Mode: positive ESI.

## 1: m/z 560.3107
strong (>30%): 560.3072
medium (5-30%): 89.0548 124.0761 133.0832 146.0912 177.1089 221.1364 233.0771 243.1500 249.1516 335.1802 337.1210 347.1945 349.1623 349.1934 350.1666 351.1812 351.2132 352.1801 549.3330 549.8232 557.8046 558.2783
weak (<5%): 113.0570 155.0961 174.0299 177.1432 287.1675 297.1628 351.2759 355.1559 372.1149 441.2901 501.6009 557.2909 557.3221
Ion formula probably C27H46NO11+. This scan alone may not settle the call. RT 3.0 min.

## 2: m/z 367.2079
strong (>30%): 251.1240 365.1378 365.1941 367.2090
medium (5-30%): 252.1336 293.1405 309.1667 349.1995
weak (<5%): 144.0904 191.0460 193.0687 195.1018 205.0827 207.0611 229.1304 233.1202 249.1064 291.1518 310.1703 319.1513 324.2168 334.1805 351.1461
Ion formula probably C20H31O6+. This scan alone may not settle the call. RT 3.0 min.

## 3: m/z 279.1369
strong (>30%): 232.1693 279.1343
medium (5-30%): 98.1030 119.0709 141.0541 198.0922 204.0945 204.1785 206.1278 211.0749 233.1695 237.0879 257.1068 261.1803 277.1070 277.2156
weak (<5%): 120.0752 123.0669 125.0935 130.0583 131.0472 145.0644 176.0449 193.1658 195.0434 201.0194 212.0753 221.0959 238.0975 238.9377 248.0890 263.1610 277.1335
Ion formula probably C19H19O2+. This scan alone may not settle the call. Some main peaks are unassigned, so the spectrum may be mixed. RT 3.0 min.

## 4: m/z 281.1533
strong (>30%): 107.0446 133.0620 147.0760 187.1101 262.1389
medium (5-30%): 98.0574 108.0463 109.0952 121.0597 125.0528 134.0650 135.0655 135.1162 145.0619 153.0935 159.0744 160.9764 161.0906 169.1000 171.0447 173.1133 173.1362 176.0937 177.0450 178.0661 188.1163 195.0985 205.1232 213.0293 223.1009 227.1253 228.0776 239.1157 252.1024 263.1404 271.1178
Ion formula probably C19H21O2+. RT 3.0 min.

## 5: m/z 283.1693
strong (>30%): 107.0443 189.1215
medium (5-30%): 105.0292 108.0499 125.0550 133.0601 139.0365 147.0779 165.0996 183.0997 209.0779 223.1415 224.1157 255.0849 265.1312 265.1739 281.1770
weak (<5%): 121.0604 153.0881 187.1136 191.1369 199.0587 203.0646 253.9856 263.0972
Ion formula probably C19H23O2+. This scan alone may not settle the call. Some main peaks are unassigned, so the spectrum may be mixed. RT 3.0 min.

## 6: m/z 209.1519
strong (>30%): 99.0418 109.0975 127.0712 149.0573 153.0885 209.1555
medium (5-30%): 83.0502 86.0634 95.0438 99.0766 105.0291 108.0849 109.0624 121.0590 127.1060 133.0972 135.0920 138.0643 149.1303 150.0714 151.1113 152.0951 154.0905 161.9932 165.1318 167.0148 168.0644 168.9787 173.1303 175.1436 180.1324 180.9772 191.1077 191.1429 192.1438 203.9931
Ion formula C13H21O2+; adduct and structure open. This scan alone may not settle the call. Some main peaks are unassigned, so the spectrum may be mixed. RT 3.1 min.

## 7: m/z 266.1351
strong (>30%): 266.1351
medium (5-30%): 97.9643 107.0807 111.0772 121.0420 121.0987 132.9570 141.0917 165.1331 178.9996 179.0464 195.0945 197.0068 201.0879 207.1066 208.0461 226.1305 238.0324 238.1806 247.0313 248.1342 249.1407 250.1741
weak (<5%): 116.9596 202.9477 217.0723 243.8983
Ion formula probably C12H21NNaO4+. Another ion of the same compound would help confirm this. RT 3.1 min.

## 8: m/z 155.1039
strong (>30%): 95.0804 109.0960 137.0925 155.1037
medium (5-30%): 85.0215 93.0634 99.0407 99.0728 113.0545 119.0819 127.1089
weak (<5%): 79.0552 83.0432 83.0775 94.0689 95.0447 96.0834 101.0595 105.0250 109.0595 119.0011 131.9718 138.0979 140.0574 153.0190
Mass differences fit H2O to 137.0925, CO to 127.1089, 2 H2O to 119.0819, C4H8 to 99.0407. RT 3.1 min.

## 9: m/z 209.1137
strong (>30%): 149.0573 [C7H10NaO2+ (loss of C3H8O)] 209.1131 [precursor]
medium (5-30%): 93.0621 99.0248 99.0732 105.0102 105.0322 123.0776 [C6H12NaO+ (loss of C4H6O2)] 127.0721 [C5H12NaO2+ (loss of C5H6O)] 149.1301 151.1073 [C8H16NaO+ (loss of C2H2O2)] 152.0248 153.0920 [C9H13O2+ (loss of CH5NaO)] 157.0215 163.1088 [C9H16NaO+ (loss of CH2O2)] 164.0668 164.1059 165.0691 165.1294 167.0705 179.0054 182.1214 185.0807 187.0595 191.1350 193.1078 196.1043 198.0661 203.0974
weak (<5%): 127.1074 150.0582 192.0361
Ion formula probably C10H18NaO3+. This scan alone may not settle the call. (p = 0.88). RT 3.1 min.
Ranked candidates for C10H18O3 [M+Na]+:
  Cyclobutyrol, CCC(C(=O)O)C1(O)CCCCC1 (0.07)
  2-propoxycyclohexane-1-carboxylic acid, CCCOC1CCCCC1C(=O)O (0.03)
  other (0.90)

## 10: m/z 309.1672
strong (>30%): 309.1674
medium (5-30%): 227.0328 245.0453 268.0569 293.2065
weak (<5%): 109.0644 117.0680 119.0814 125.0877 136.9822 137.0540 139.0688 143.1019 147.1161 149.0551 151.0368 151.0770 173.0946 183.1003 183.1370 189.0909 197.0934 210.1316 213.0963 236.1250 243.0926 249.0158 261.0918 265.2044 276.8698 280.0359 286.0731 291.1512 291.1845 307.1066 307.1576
Ion formula probably C15H26NaO5+. The call may need more than this one scan. RT 3.1 min.

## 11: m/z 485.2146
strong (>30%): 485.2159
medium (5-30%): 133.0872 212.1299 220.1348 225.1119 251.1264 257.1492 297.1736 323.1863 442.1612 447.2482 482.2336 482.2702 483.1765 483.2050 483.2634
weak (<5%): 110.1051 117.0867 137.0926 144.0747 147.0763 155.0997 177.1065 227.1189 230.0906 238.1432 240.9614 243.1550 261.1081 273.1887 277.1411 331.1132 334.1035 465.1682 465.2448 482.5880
Ion formula C25H34NaO8+; adduct and structure open. Another ion of the same compound would help confirm this. RT 3.1 min.

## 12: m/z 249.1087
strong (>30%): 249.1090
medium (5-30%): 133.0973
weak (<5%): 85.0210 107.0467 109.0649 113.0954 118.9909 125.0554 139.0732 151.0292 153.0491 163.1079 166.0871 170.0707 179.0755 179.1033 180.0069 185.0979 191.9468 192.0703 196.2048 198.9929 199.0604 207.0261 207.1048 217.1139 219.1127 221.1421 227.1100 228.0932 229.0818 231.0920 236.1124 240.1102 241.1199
Ion formula C12H18NaO4+; adduct and structure open. Another ion of the same compound would help confirm this. RT 3.1 min.

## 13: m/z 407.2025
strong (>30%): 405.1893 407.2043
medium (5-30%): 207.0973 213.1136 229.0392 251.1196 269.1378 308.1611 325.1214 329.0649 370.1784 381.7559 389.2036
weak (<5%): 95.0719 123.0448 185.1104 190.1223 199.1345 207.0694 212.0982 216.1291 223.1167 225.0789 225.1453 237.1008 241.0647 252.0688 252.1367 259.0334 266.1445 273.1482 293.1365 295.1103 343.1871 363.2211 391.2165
Ion formula probably C22H31O7+. This scan alone may not settle the call. RT 3.1 min.

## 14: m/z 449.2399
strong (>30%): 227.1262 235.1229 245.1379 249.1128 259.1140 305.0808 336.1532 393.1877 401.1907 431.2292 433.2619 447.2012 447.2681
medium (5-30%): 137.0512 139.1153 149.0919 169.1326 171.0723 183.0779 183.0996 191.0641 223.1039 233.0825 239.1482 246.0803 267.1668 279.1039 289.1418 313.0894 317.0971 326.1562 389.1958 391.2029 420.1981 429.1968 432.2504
Mass differences fit H2O to 431.2292. RT 3.1 min.

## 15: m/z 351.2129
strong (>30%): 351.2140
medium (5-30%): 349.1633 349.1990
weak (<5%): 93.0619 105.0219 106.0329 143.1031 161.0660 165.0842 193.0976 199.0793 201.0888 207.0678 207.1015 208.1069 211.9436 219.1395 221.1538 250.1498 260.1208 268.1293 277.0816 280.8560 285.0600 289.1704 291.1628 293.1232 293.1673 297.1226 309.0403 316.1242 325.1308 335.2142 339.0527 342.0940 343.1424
Ion formula probably C20H31O5+. This scan alone may not settle the call. RT 3.2 min.

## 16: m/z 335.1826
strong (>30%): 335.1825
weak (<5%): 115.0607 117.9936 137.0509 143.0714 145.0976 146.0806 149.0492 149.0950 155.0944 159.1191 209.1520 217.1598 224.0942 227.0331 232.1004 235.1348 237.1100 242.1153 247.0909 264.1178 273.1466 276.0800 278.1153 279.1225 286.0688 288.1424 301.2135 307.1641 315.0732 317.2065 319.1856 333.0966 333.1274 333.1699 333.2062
Ion formula probably C17H28NaO5+. Another ion of the same compound would help confirm this. RT 3.2 min.

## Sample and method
Source: Homo sapiens
Mass spectrometer: maXis
Material: skin
Clinical group: healthy
Study: DrugMetabolism
